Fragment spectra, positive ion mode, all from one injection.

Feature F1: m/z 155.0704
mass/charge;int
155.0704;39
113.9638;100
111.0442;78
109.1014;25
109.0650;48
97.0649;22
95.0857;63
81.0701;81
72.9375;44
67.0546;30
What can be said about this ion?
Neutral losses: CH2O2 to 109.0650, C2H2O3 to 81.0701. Composition C8H11O3+; not identified further. It comes off at 2.4 min.

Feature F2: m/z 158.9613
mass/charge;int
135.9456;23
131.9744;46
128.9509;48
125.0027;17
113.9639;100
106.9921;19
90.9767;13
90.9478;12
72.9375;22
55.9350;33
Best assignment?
Likely inorganic or metal-containing ion. It comes off at 2.8 min.

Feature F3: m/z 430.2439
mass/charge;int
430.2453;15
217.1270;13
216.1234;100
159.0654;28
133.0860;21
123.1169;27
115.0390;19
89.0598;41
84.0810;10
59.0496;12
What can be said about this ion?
[M+H]+ of C21H35NO8; best candidate, uncertain: COC(=O)CCC(=O)OCCN1C(C)(C)CC(OC(=O)CCC(=O)OC)CC1(C)C. It comes off at 2.7 min.
Ranked candidates for C21H35NO8 [M+H]+: 66% COC(=O)CCC(=O)OCCN1C(C)(C)CC(OC(=O)CCC(=O)OC)CC1(C)C; 34% other

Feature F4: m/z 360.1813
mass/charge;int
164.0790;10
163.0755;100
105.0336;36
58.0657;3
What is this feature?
[M+NH4]+ of C20H22O5; best candidate, uncertain: Di(propylene glycol) dibenzoate, CC(COCC(C)OC(=O)c1ccccc1)OC(=O)c1ccccc1. Class: Benzene and substituted derivatives. It comes off at 2.8 min.
Ranked candidates for C20H22O5 [M+NH4]+: 63% Di(propylene glycol) dibenzoate, CC(COCC(C)OC(=O)c1ccccc1)OC(=O)c1ccccc1; 14% 2-(2-benzoyloxypropoxy)propyl benzoate, CC(COC(=O)c1ccccc1)OCC(C)OC(=O)c1ccccc1; 6% 2-(1-benzoyloxypropan-2-yloxy)propyl benzoate, CC(COC(=O)c1ccccc1)OC(C)COC(=O)c1ccccc1; 4% 3-(3-benzoyloxypropoxy)propyl benzoate, O=C(OCCCOCCCOC(=O)c1ccccc1)c1ccccc1; 13% other

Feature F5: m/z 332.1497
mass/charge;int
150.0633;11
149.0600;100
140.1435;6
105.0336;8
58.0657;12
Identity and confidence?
[M+NH4]+ of C18H18O5; probably Diethylene glycol dibenzoate, O=C(OCCOCCOC(=O)c1ccccc1)c1ccccc1 or a near isomer. Class: Benzene and substituted derivatives. It comes off at 2.5 min.
Ranked candidates for C18H18O5 [M+NH4]+: 48% Diethylene glycol dibenzoate, O=C(OCCOCCOC(=O)c1ccccc1)c1ccccc1; 52% other

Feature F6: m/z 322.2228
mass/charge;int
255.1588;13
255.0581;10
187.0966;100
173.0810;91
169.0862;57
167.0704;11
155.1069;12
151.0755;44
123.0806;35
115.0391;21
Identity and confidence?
C15H32NO6+; most likely C15H28O6 as [M+NH4]+. No structure assigned. It comes off at 2.9 min.

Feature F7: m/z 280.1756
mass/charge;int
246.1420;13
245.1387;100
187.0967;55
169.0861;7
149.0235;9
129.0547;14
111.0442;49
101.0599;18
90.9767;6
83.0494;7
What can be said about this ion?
Neutral losses: H2O + NH3 to 245.1387. Tentatively bis(2-hydroxypropyl) hexanedioate, CC(O)COC(=O)CCCCC(=O)OCC(C)O or a related isomer (C12H22O6, [M+NH4]+). Class: Fatty Acyls. It comes off at 2.6 min.
Ranked candidates for C12H22O6 [M+NH4]+: 39% bis(2-hydroxypropyl) hexanedioate, CC(O)COC(=O)CCCCC(=O)OCC(C)O; 7% bis(1-hydroxypropan-2-yl) hexanedioate, CC(CO)OC(=O)CCCCC(=O)OC(C)CO; 4% bis(3-hydroxypropyl) hexanedioate, O=C(CCCCC(=O)OCCCO)OCCCO; 50% other

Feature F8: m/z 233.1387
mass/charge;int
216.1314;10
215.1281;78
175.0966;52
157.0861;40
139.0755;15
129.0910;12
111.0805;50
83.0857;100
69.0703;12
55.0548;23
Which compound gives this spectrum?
Neutral losses: H2O to 215.1281. Tentatively 8-(3-hydroxypropoxy)-8-oxooctanoic acid, O=C(O)CCCCCCC(=O)OCCCO or a related isomer (C11H20O5, [M+H]+). It comes off at 2.9 min.
Ranked candidates for C11H20O5 [M+H]+: 38% 8-(3-hydroxypropoxy)-8-oxooctanoic acid, O=C(O)CCCCCCC(=O)OCCCO; 4% CC(O)COC(=O)CCCCCCC(=O)O (in silico); 58% other

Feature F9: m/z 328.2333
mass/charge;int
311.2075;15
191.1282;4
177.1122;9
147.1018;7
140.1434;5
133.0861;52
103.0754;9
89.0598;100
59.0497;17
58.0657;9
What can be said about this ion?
Neutral losses: NH3 to 311.2075. [M+NH4]+ of C14H30O7; best candidate, uncertain: COCCOCCOCCOCCOCCOCCOC. Class: Organooxygen compounds. It comes off at 2.4 min.
Ranked candidates for C14H30O7 [M+NH4]+: 59% COCCOCCOCCOCCOCCOCCOC; 41% other

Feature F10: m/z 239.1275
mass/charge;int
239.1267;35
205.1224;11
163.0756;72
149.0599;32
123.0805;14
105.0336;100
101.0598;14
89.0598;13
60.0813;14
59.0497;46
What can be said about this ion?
Best ion formula, uncertain: C13H19O4+. It comes off at 2.9 min.

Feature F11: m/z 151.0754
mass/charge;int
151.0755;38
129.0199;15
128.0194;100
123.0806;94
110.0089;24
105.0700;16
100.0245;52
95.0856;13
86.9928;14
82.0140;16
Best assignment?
Neutral losses: CO to 123.0806, CH2O2 to 105.0700. Composition C9H11O2+; not identified further. Much of the strong signal is not assigned to this ion. It comes off at 2.9 min.

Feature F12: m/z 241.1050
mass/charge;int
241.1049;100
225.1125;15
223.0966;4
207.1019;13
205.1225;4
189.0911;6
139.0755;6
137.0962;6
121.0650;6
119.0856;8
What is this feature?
Best ion formula, uncertain: C10H18NaO5+. Another ion of the same compound would help confirm this. It comes off at 2.6 min.

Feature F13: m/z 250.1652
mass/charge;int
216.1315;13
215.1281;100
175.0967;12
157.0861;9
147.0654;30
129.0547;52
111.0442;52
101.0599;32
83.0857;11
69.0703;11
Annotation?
Neutral losses: H2O + NH3 to 215.1281. [M+NH4]+ of C11H20O5; best candidate, uncertain: neopentyl glycol adipate, CC(C)(CO)COC(=O)CCCCC(=O)O. Class: Hydroxy acids and derivatives. It comes off at 2.9 min.
Ranked candidates for C11H20O5 [M+NH4]+: 64% neopentyl glycol adipate, CC(C)(CO)COC(=O)CCCCC(=O)O; 4% 6-(2-hydroxypentoxy)-6-oxohexanoic acid, CCCC(O)COC(=O)CCCCC(=O)O; 4% 6-(3-hydroxypentoxy)-6-oxohexanoic acid, CCC(O)CCOC(=O)CCCCC(=O)O; 3% 6-(5-hydroxypentoxy)-6-oxohexanoic acid, O=C(O)CCCCC(=O)OCCCCCO; 25% other

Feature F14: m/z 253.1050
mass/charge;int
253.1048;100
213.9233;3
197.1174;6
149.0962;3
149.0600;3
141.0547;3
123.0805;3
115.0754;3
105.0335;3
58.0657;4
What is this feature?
C11H18NaO5+; most likely C11H18O5 as [M+Na]+. No structure assigned. Another ion of the same compound would help confirm this. It comes off at 2.4 min.

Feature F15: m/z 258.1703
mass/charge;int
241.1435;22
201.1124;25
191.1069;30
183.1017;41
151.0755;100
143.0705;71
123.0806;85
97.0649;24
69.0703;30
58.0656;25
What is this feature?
Neutral losses: NH3 to 241.1435. Composition C13H24NO4+; not identified further. It comes off at 2.8 min.

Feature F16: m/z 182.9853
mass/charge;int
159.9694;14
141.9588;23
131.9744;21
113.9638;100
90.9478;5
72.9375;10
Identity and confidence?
Likely inorganic or metal-containing ion. It comes off at 2.4 min.

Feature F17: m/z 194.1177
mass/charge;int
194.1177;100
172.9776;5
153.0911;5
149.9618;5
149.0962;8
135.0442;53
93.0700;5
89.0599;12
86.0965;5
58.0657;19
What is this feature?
Neutral losses: CH3NO to 149.0962, C3H9N to 135.0442. Best ion formula, uncertain: C11H16NO2+. It comes off at 2.6 min.
Ranked candidates for C11H16NO2 [M]+: 35% (3-carboxyphenyl)methyl-trimethylazanium, C[N+](C)(C)Cc1cccc(C(=O)O)c1; 5% (4-carboxyphenyl)methyl-trimethylazanium, C[N+](C)(C)Cc1ccc(C(=O)O)cc1; 60% other

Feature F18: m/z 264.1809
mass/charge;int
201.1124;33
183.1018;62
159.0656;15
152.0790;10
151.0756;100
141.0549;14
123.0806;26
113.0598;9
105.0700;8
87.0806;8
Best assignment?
C12H26NO5+; most likely C12H22O5 as [M+NH4]+. No structure assigned. It comes off at 2.5 min.

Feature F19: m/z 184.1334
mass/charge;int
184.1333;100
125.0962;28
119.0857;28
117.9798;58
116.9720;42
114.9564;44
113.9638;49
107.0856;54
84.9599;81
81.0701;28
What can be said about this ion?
Best ion formula, uncertain: C10H18NO2+. It comes off at 2.6 min.

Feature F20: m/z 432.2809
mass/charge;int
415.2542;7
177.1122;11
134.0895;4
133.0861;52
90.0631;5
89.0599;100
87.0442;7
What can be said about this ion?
Likely Nonaethylene glycol, OCCOCCOCCOCCOCCOCCOCCOCCOCCO (C18H38O10, [M+NH4]+). Class: Organooxygen compounds. It comes off at 2.3 min.
Ranked candidates for C18H38O10 [M+NH4]+: 86% Nonaethylene glycol, OCCOCCOCCOCCOCCOCCOCCOCCOCCO; 14% other

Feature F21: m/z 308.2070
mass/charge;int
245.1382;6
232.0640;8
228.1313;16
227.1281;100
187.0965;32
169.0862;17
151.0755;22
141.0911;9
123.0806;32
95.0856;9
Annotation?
C14H30NO6+; most likely C14H26O6 as [M+NH4]+. No structure assigned. It comes off at 2.4 min.

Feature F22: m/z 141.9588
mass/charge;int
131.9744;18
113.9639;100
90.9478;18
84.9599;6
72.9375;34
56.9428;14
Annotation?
Likely inorganic or metal-containing ion. It comes off at 2.7 min.

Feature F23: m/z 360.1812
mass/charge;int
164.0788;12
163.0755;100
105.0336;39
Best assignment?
[M+NH4]+ of C20H22O5; best candidate, uncertain: Di(propylene glycol) dibenzoate, CC(COCC(C)OC(=O)c1ccccc1)OC(=O)c1ccccc1. Class: Benzene and substituted derivatives. It comes off at 2.4 min.
Ranked candidates for C20H22O5 [M+NH4]+: 63% Di(propylene glycol) dibenzoate, CC(COCC(C)OC(=O)c1ccccc1)OC(=O)c1ccccc1; 14% 2-(2-benzoyloxypropoxy)propyl benzoate, CC(COC(=O)c1ccccc1)OCC(C)OC(=O)c1ccccc1; 6% 2-(1-benzoyloxypropan-2-yloxy)propyl benzoate, CC(COC(=O)c1ccccc1)OC(C)COC(=O)c1ccccc1; 4% 3-(3-benzoyloxypropoxy)propyl benzoate, O=C(OCCCOCCCOC(=O)c1ccccc1)c1ccccc1; 13% other

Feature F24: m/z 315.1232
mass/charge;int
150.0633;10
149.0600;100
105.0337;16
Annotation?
Likely Diethylene glycol dibenzoate, O=C(OCCOCCOC(=O)c1ccccc1)c1ccccc1 (C18H18O5, [M+H]+). It comes off at 2.6 min.
Ranked candidates for C18H18O5 [M+H]+: 84% Diethylene glycol dibenzoate, O=C(OCCOCCOC(=O)c1ccccc1)c1ccccc1; 16% other

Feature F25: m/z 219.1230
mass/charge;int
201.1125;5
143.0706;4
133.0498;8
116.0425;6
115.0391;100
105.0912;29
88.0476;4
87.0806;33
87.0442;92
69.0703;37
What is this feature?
Neutral losses: C5H8O4 to 87.0806. [M+H]+ of C10H18O5; best candidate, uncertain: neopentyl glycol glutarate, CC(C)(CO)COC(=O)CCCC(=O)O. Class: Hydroxy acids and derivatives. It comes off at 2.6 min.
Ranked candidates for C10H18O5 [M+H]+: 64% neopentyl glycol glutarate, CC(C)(CO)COC(=O)CCCC(=O)O; 4% 5-(5-hydroxypentoxy)-5-oxopentanoic acid, O=C(O)CCCC(=O)OCCCCCO; 32% other

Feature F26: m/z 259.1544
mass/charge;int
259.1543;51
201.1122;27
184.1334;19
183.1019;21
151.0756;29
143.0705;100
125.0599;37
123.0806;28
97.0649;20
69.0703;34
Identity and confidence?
C13H23O5+; most likely C13H22O5 as [M+H]+. No structure assigned. It comes off at 2.8 min.

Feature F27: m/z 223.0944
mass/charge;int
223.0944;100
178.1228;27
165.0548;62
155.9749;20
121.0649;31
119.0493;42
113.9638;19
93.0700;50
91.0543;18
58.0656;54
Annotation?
C10H16NaO4+; most likely C10H16O4 as [M+Na]+. No structure assigned. It comes off at 2.8 min.

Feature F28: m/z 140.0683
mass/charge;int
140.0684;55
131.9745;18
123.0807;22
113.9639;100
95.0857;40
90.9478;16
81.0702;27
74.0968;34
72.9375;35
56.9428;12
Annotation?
No formula scored well. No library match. It comes off at 2.9 min.

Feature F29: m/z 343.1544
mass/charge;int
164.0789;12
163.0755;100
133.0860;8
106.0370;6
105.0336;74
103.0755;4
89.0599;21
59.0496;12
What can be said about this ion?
[M+H]+ of C20H22O5; best candidate, uncertain: Di(propylene glycol) dibenzoate, CC(COCC(C)OC(=O)c1ccccc1)OC(=O)c1ccccc1. It comes off at 2.6 min.
Ranked candidates for C20H22O5 [M+H]+: 59% Di(propylene glycol) dibenzoate, CC(COCC(C)OC(=O)c1ccccc1)OC(=O)c1ccccc1; 11% 2-(2-benzoyloxypropoxy)propyl benzoate, CC(COC(=O)c1ccccc1)OCC(C)OC(=O)c1ccccc1; 10% 3-(3-benzoyloxypropoxy)propyl benzoate, O=C(OCCCOCCCOC(=O)c1ccccc1)c1ccccc1; 9% 2-(1-benzoyloxypropan-2-yloxy)propyl benzoate, CC(COC(=O)c1ccccc1)OC(C)COC(=O)c1ccccc1; 11% other

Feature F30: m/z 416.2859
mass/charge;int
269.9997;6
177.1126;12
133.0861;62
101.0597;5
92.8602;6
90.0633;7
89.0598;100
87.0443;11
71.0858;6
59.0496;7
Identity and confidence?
C18H42NO9+; most likely C18H38O9 as [M+NH4]+. No structure assigned. Class: Organooxygen compounds. It comes off at 2.6 min.
Ranked candidates for C18H38O9 [M+NH4]+: 41% 3,6,9,12,15,18,21,24-octaoxahexacosan-1-ol, CCOCCOCCOCCOCCOCCOCCOCCOCCO; 59% other

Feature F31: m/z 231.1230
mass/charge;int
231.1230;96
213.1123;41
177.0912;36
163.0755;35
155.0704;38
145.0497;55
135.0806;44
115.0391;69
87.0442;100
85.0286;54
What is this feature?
Neutral losses: H2O to 213.1123, 3 H2O to 177.0912. Best ion formula, uncertain: C11H19O5+. It comes off at 2.3 min.
Ranked candidates for C11H18O5 [M+H]+: 15% CC1(C)OCC2OC3OC(C)(C)OC3C2O1; 5% CC1(C)OCC(C2OC(C)(C)OC2C=O)O1; 4% CC1(C)OC2COC3(COC(C)(C)O3)C2O1; 4% CC1(C)OC2COC3OC(C)(C)OC3C2O1; 72% other

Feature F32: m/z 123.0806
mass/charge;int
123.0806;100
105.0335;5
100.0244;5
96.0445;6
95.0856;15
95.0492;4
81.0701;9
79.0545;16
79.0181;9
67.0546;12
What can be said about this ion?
Neutral losses: CO to 95.0856, C2H4 to 95.0492, C2H2O to 81.0701. C8H11O+; most likely C8H10O as [M+H]+. No structure assigned. It comes off at 2.4 min.

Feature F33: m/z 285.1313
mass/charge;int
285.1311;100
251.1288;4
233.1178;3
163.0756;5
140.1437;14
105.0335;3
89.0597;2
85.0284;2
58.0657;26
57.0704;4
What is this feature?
Composition C12H22NaO6+; not identified further. Another ion of the same compound would help confirm this. It comes off at 2.6 min.

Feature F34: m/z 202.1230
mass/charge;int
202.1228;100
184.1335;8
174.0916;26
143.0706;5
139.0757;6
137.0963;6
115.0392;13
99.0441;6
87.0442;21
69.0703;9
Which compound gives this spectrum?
Neutral losses: C2H4 to 174.0916. Best ion formula, uncertain: C13H16NO+. It comes off at 2.6 min.

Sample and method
Organism: Mus musculus
MS platform: Q Exactive
Study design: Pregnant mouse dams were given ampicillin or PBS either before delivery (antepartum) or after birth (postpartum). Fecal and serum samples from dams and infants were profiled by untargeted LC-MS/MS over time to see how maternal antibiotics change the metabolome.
Material: serum
Method: C18 positive mode DDA Q Exactive
Dataset: Maternal Infant Mouse Antibiotics
Tags: antibiotics, milk
MassIVE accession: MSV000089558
